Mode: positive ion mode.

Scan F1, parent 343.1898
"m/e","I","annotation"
"343.1906","0.16","C21H27O4+ (precursor)"
"325.2141","0.13",""
"311.1639","0.12","C20H23O3+ (CH4O lost)"
"193.1222","0.20","C12H17O2+"
"189.0909","0.32","C12H13O2+"
"171.1173","0.11","C13H15+"
"171.0805","0.29","C12H11O+"
"163.0751","0.11","C10H11O2+"
"161.0962","0.73","C11H13O+"
"157.1011","0.12","C12H13+"
"149.0598","1.00","C9H9O2+"
"147.0804","0.26","C10H11O+"
"145.1013","0.11","C11H13+"
"145.0649","0.22","C10H9O+"
"143.0857","0.28","C11H11+"
"135.0805","0.11","C9H11O+"
"133.1009","0.26","C10H13+"
"133.0856","0.15",""
"133.0648","0.13","C9H9O+"
"131.0856","0.12","C10H11+"
"129.0699","0.16","C10H9+"
"121.0648","0.92","C8H9O+"
"119.0855","0.50","C9H11+"
"117.0699","0.21","C9H9+"
"109.0648","0.27","C7H9O+"
"107.0491","0.97","C7H7O+"
"105.0698","0.25","C8H9+"
"95.0491","0.12","C6H7O+"
"93.0699","0.22","C7H9+"
"91.0541","0.25","C7H7+"
"89.0597","0.25",""
"85.0648","0.11","C5H9O+"
"81.0701","0.32","C6H9+"
"79.0543","0.18","C6H7+"
"69.0338","0.22","C4H5O+"
"67.0546","0.19","C5H7+"
Result: Ion C21H27O4+, likely [M+H]+ of C21H26O4; structure open. Estimated probability 0.79. RT = 3.1 min

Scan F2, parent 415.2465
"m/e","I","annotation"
"415.2463","1.00","C25H35O5+ (precursor)"
"397.1971","0.03",""
"323.1992","0.03","C22H27O2+ (C3H8O3 lost)"
"209.1330","0.03","C16H17+"
"187.1116","0.03","C13H15O+"
"177.1121","0.04",""
"171.1179","0.03",""
"157.1013","0.05","C12H13+"
"149.0962","0.04","C10H13O+"
"147.0804","0.03","C10H11O+"
"145.1010","0.04","C11H13+"
"143.0854","0.04","C11H11+"
"135.0802","0.03","C9H11O+"
"133.1011","0.05","C10H13+"
"133.0858","0.14",""
"131.0849","0.07","C10H11+"
"129.0698","0.05","C10H9+"
"121.1014","0.03","C9H13+"
"121.0651","0.03","C8H9O+"
"119.0855","0.05","C9H11+"
"117.0700","0.04","C9H9+"
"109.0648","0.07","C7H9O+"
"107.0854","0.04","C8H11+"
"107.0491","0.04","C7H7O+"
"105.0698","0.05","C8H9+"
"97.0646","0.03","C6H9O+"
"95.0852","0.04","C7H11+"
"95.0492","0.03","C6H7O+"
"93.0698","0.05","C7H9+"
"91.0542","0.05","C7H7+"
"89.0597","0.28",""
"81.0701","0.05","C6H9+"
"79.0545","0.06","C6H7+"
"73.0287","0.06","C3H5O2+"
"69.0702","0.03","C5H9+"
"67.0545","0.06","C5H7+"
Result: Tentative composition C25H35O5+. A better scan would help confirm this. Estimated probability 0.86. RT = 3.4 min

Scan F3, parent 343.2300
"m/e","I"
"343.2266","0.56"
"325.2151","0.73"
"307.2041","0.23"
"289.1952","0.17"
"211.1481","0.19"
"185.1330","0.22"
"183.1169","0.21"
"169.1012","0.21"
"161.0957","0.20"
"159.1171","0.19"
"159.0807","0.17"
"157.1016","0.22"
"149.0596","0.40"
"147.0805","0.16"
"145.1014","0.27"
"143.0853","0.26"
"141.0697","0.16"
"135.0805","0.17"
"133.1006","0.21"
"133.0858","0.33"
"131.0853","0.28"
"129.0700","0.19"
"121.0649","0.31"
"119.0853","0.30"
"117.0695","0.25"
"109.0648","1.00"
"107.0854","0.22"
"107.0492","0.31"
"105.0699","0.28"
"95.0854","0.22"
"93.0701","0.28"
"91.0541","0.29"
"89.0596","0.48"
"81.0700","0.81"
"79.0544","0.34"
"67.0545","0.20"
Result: Low-mass fragments fit 143.0853 C11H11+, 141.0697 C11H9+, 135.0805 C9H11O+, 133.1006 C10H13+, 133.0858 C6H13O3+, 131.0853 C10H11+, 129.0700 C10H9+, 121.0649 C8H9O+, 119.0853 C9H11+, 117.0695 C9H9+, 109.0648 C7H9O+, 107.0854 C8H11+, 107.0492 C7H7O+, 105.0699 C8H9+, 95.0854 C7H11+, 93.0701 C7H9+, 91.0541 C7H7+, 89.0596 C4H9O2+, 81.0700 C6H9+, 79.0544 C6H7+, 67.0545 C5H7+. Possible markers: 133.0858 (polyethylene glycol unit), 91.0541 (benzyl or tropylium), 89.0596 (polyethylene glycol unit). RT = 3.2 min

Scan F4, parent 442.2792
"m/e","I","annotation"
"343.1901","0.44","C21H27O4+ (C2H13NO3 lost)"
"221.1169","0.23","C13H17O3+"
"193.1219","0.19","C12H17O2+"
"189.0909","0.81","C12H13O2+"
"171.0804","0.40","C12H11O+"
"161.0961","0.62","C11H13O+"
"149.0598","0.31","C9H9O2+"
"147.0806","0.23","C10H11O+"
"145.1012","0.13","C11H13+"
"145.0646","0.26","C10H9O+"
"143.0856","0.18","C11H11+"
"135.0806","0.11","C9H11O+"
"133.1011","0.24","C10H13+"
"133.0857","0.12","C6H13O3+"
"133.0646","0.10","C9H9O+"
"131.0854","0.17","C10H11+"
"129.0696","0.14","C10H9+"
"127.0753","0.09","C7H11O2+"
"121.0649","0.36","C8H9O+"
"119.0856","0.29","C9H11+"
"117.0698","0.21","C9H9+"
"109.0649","0.28","C7H9O+"
"107.0855","0.09","C8H11+"
"107.0491","1.00","C7H7O+"
"105.0698","0.19","C8H9+"
"95.0852","0.09","C7H11+"
"95.0490","0.18","C6H7O+"
"93.0698","0.19","C7H9+"
"91.0544","0.16","C7H7+"
"89.0596","0.17","C4H9O2+"
"85.0647","0.15","C5H9O+"
"81.0698","0.14","C6H9+"
"81.0336","0.12","C5H5O+"
"79.0543","0.14","C6H7+"
"73.0287","0.21","C3H5O2+"
"67.0545","0.14","C5H7+"
Result: Tentative composition C23H40NO7+. Estimated probability 0.86. RT = 3.1 min

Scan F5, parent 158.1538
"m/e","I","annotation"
"158.1539","1.00","C9H20NO+ (precursor)"
"153.9560","0.04",""
"146.9612","0.06",""
"135.9451","0.03",""
"131.0855","0.02",""
"128.9507","0.09",""
"125.9609","0.03",""
"125.0025","0.08",""
"117.9592","0.02",""
"117.0699","0.02",""
"114.9713","0.01",""
"112.1118","0.03","C7H14N+ (C2H6O lost)"
"107.9504","0.02",""
"106.9917","0.04",""
"103.0943","0.01",""
"102.0913","0.37","C5H12NO+ (C4H8 lost)"
"102.0550","0.01",""
"97.0074","0.03",""
"90.9475","0.01",""
"88.9684","0.01",""
"76.9281","0.03",""
"72.9372","0.02",""
"72.0810","0.07","C4H10N+ (C5H10O lost)"
"70.0654","0.01",""
"57.0703","0.10","C4H9+"
"55.9348","0.08",""
Result: Ion C9H20NO+, likely [M+H]+ of C9H19NO; structure open. Estimated probability 0.88. RT = 3.3 min.
Chance of each structure for C9H19NO [M+H]+: 3-methyl-N-(2-methylpropyl)butanamide, CC(C)CNC(=O)CC(C)C, p=0.06; N-(2-methylpropyl)pentanamide, CCCCC(=O)NCC(C)C, p=0.06; N,N-dibutylformamide, CCCCN(C=O)CCCC, p=0.05; other, p=0.83

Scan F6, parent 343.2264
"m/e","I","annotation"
"343.2270","0.50","C22H31O3+ (precursor)"
"325.2155","0.59","C22H29O2+ (H2O lost)"
"240.2322","1.00",""
"215.1069","0.19","C14H15O2+"
"211.1480","0.18","C16H19+"
"189.1272","0.27","C13H17O+"
"183.1164","0.19","C14H15+"
"173.1321","0.20","C13H17+"
"171.1169","0.29","C13H15+"
"169.1013","0.35","C13H13+"
"159.1170","0.19","C12H15+"
"157.1014","0.20","C12H13+"
"155.0854","0.23","C12H11+"
"147.1167","0.44","C11H15+"
"147.0806","0.23","C10H11O+"
"145.1011","0.36","C11H13+"
"143.0855","0.31","C11H11+"
"135.0801","0.21","C9H11O+"
"133.1011","0.30","C10H13+"
"133.0860","0.25",""
"131.0854","0.56","C10H11+"
"129.0698","0.32","C10H9+"
"121.1014","0.20","C9H13+"
"119.0855","0.35","C9H11+"
"117.0697","0.42","C9H9+"
"109.1012","0.27","C8H13+"
"107.0856","0.23","C8H11+"
"105.0699","0.40","C8H9+"
"97.0647","0.20","C6H9O+"
"95.0854","0.40","C7H11+"
"93.0698","0.61","C7H9+"
"91.0541","0.54","C7H7+"
"89.0597","0.37",""
"81.0700","0.44","C6H9+"
"79.0544","0.35","C6H7+"
"67.0545","0.38","C5H7+"
Result: Tentatively Iloprost, CC#CCC(C)C(O)C=CC1C(O)CC2CC(=CCCCC(=O)O)CC21 (C22H32O4, [M+H-H2O]+). Estimated probability 0.51. RT = 3.4 min.
Chance of each structure for C22H32O4 [M+H-H2O]+: Iloprost, CC#CCC(C)C(O)C=CC1C(O)CC2CC(=CCCCC(=O)O)CC21, p=0.51; other, p=0.49

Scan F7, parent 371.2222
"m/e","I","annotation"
"355.1893","0.40","C22H27O4+ (CH4 lost)"
"197.1324","0.31","C15H17+"
"183.1167","0.36","C14H15+"
"169.1014","0.47","C13H13+"
"161.0958","0.33","C11H13O+"
"157.1018","0.39","C12H13+"
"155.0853","0.49","C12H11+"
"147.0803","0.41","C10H11O+"
"145.1012","0.36","C11H13+"
"143.0858","0.64","C11H11+"
"141.0696","0.28","C11H9+"
"133.1010","0.33","C10H13+"
"133.0860","0.51",""
"133.0646","0.27","C9H9O+"
"131.0856","0.53","C10H11+"
"129.0699","0.61","C10H9+"
"121.1009","0.31","C9H13+"
"121.0647","0.27","C8H9O+"
"119.0856","0.53","C9H11+"
"117.0697","0.65","C9H9+"
"109.0646","0.35","C7H9O+"
"107.0858","0.43","C8H11+"
"107.0488","0.44","C7H7O+"
"105.0699","0.56","C8H9+"
"97.0647","0.32","C6H9O+"
"95.0856","0.49","C7H11+"
"95.0490","0.28","C6H7O+"
"93.0698","0.83","C7H9+"
"91.0543","0.60","C7H7+"
"89.0598","1.00",""
"85.0285","0.38","C4H5O2+"
"81.0701","0.70","C6H9+"
"79.0544","0.78","C6H7+"
"73.0287","0.65","C3H5O2+"
"69.0702","0.29","C5H9+"
"67.0546","0.55","C5H7+"
Result: Tentative composition C23H31O4+. Estimated probability 0.80. RT = 3.2 min

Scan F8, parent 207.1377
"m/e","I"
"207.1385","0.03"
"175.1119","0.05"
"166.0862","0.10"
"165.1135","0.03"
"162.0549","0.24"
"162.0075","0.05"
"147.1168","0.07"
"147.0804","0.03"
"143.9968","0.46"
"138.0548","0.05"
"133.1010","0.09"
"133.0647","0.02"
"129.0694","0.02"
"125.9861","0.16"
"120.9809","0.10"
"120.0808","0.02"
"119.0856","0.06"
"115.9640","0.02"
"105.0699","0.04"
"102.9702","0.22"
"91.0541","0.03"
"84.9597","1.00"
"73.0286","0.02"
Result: Ion formula C13H19O2+; adduct and structure open. A better scan would help confirm this. Much of the strong signal is not assigned to this ion. RT = 3.4 min

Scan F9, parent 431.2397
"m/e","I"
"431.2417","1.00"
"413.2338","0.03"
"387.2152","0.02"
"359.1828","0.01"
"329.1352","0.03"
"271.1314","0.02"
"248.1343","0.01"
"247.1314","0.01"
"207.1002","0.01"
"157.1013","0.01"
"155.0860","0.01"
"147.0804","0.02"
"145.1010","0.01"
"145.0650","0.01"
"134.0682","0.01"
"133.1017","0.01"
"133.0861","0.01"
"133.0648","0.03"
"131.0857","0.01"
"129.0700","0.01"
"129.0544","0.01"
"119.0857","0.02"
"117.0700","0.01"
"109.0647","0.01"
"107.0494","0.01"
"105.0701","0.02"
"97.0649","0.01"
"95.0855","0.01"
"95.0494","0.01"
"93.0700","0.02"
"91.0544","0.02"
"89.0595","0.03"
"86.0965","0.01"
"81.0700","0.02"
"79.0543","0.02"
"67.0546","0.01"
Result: Low-mass fragments fit 157.1013 C12H13+, 155.0860 C12H11+, 145.1010 C11H13+, 133.1017 C10H13+, 133.0861 C6H13O3+, 131.0857 C10H11+, 129.0700 C10H9+, 129.0544 C6H9O3+, 119.0857 C9H11+, 117.0700 C9H9+, 109.0647 C7H9O+, 107.0494 C7H7O+, 105.0701 C8H9+, 97.0649 C6H9O+, 95.0855 C7H11+, 95.0494 C6H7O+, 93.0700 C7H9+, 91.0544 C7H7+, 89.0595 C4H9O2+, 86.0965 C5H12N+, 81.0700 C6H9+, 79.0543 C6H7+, 67.0546 C5H7+. Possible markers: 133.0861 (polyethylene glycol unit), 91.0544 (benzyl or tropylium), 89.0595 (polyethylene glycol unit). RT = 3.3 min

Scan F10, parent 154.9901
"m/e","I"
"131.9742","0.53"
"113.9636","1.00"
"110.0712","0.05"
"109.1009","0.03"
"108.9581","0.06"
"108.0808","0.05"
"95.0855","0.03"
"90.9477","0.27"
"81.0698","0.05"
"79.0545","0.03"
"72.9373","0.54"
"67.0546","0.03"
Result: Reads as inorganic or metal-containing ion. Estimated probability 0.80. RT = 3.2 min

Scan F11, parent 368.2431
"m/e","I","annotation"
"340.1369","0.64",""
"339.1343","0.87",""
"312.1049","0.47",""
"311.1003","0.52",""
"243.1347","0.28",""
"189.1275","0.55","C13H17O+"
"185.1326","0.31","C14H17+"
"183.1165","0.22","C14H15+"
"174.0547","0.28","C10H8NO2+"
"171.1167","0.36","C13H15+"
"169.1009","0.21","C13H13+"
"161.1327","0.22","C12H17+"
"159.1168","0.23","C12H15+"
"147.1165","0.43","C11H15+"
"147.0805","0.28","C10H11O+"
"145.1012","0.25","C11H13+"
"143.0858","0.28","C11H11+"
"133.1011","0.45","C10H13+"
"131.0854","0.51","C10H11+"
"129.0699","0.41","C10H9+"
"127.0753","0.37","C7H11O2+"
"121.1014","0.22","C9H13+"
"121.0648","0.27","C8H9O+"
"119.0854","0.41","C9H11+"
"117.0700","0.30","C9H9+"
"111.0441","0.28","C6H7O2+"
"109.0646","0.75","C7H9O+"
"107.0855","0.34","C8H11+"
"105.0700","0.58","C8H9+"
"101.0595","0.34","C5H9O2+"
"95.0854","0.32","C7H11+"
"93.0698","0.42","C7H9+"
"91.0542","0.61","C7H7+"
"81.0700","1.00","C6H9+"
"79.0545","0.52","C6H7+"
"67.0545","0.31","C5H7+"
Result: Tentative composition C20H34NO5+. Estimated probability 0.63. RT = 3.2 min

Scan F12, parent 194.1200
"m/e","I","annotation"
"194.1174","1.00","C11H16NO2+ (precursor)"
"149.0960","0.02",""
"136.0478","0.01",""
"135.0439","0.54","C8H7O2+ (C3H9N lost)"
"133.1010","0.05","C10H13+ (CH3NO2 lost)"
"133.0860","0.05",""
"131.0856","0.02",""
"121.1013","0.02",""
"119.0855","0.02",""
"107.0854","0.03","C8H11+ (C3H5NO2 lost)"
"107.0703","0.01",""
"107.0491","0.03","C7H7O+ (C4H9NO lost)"
"105.0696","0.03","C8H9+ (C3H7NO2 lost)"
"93.0698","0.02",""
"91.0542","0.02","C7H7+"
"89.0597","0.24",""
"87.0441","0.02",""
"81.0335","0.01",""
"79.0542","0.02",""
"58.0655","0.16","C3H8N+"
Result: Ion C11H16NO2+, likely [M+H]+ of C11H15NO2; structure open. Estimated probability 0.80. RT = 3.3 min.
Chance of each structure for C11H15NO2 [M+H]+: Butyl 4-aminobenzoate, CCCCOC(=O)c1ccc(N)cc1, p=0.20; pentyl pyridine-4-carboxylate, CCCCCOC(=O)c1ccncc1, p=0.04; other, p=0.76

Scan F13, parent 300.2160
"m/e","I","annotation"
"283.1736","0.42",""
"281.1899","0.10",""
"263.1798","0.05",""
"211.1490","0.04",""
"197.1331","0.04",""
"187.1486","0.04",""
"185.1320","0.10","C14H17+"
"185.0965","0.04",""
"183.1174","0.11","C14H15+"
"177.1123","0.18",""
"171.1168","0.21","C13H15+"
"169.1012","0.05","C13H13+"
"159.1174","0.04",""
"157.1018","0.12","C12H13+"
"155.0856","0.08","C12H11+"
"147.1174","0.04","C11H15+"
"145.1013","0.10","C11H13+"
"143.0854","0.23","C11H11+"
"133.1017","0.10","C10H13+"
"133.0859","0.49",""
"131.0853","0.17","C10H11+"
"129.0700","0.18","C10H9+"
"121.1018","0.09","C9H13+"
"119.0858","0.14","C9H11+"
"117.0697","0.16","C9H9+"
"107.0859","0.12","C8H11+"
"105.0696","0.15","C8H9+"
"95.0854","0.19","C7H11+"
"95.0493","0.04",""
"93.0699","0.20","C7H9+"
"91.0543","0.16","C7H7+"
"89.0597","1.00",""
"81.0699","0.17","C6H9+"
"79.0547","0.13","C6H7+"
"67.0548","0.12","C5H7+"
"55.0549","0.04",""
Result: Tentative composition C16H30NO4+. A better scan would help confirm this. Estimated probability 0.80. RT = 3.4 min

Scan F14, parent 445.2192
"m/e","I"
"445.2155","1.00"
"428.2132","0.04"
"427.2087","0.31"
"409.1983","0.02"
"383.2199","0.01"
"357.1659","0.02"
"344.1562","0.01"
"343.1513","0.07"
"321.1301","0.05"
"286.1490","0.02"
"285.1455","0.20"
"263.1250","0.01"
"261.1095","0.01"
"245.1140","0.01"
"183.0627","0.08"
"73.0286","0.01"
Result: Precursor loses H2O to 427.2087. Ranked ion formulas (unconfirmed): C23H34NaO7+ (87% of fragment height). Top candidate: [M+Na]+ of C23H34O7. Under C23H34NaO7+: main product ions: 427.2087 C23H32NaO6+, 357.1659 C19H26NaO5+, 343.1513 C18H24NaO5+, 321.1301 C15H22NaO6+, 285.1455 C16H22NaO3+, 183.0627 C7H12NaO4+. RT = 3.4 min

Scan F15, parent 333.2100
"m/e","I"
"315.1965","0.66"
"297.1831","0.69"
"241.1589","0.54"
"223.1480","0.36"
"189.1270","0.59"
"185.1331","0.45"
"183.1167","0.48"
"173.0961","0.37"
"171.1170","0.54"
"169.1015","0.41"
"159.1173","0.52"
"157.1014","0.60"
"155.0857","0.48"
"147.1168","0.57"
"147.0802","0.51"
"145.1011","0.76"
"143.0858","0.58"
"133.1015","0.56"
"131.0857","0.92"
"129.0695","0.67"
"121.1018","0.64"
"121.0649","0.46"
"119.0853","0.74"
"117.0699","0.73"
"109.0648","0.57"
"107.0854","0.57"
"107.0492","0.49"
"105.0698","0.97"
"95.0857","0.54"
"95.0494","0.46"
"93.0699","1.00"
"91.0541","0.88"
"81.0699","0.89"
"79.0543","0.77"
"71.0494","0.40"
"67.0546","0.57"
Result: Tentative composition C16H30NO6+. The selected precursor is its M+1 isotope peak. Estimated probability 0.60. RT = 3.2 min

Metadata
Source given for the study: environmental samples
Instrument: Q Exactive
Preparation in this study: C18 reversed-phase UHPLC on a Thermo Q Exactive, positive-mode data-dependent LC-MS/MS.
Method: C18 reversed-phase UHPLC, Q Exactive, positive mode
Study: EMP 500 Metabolomics
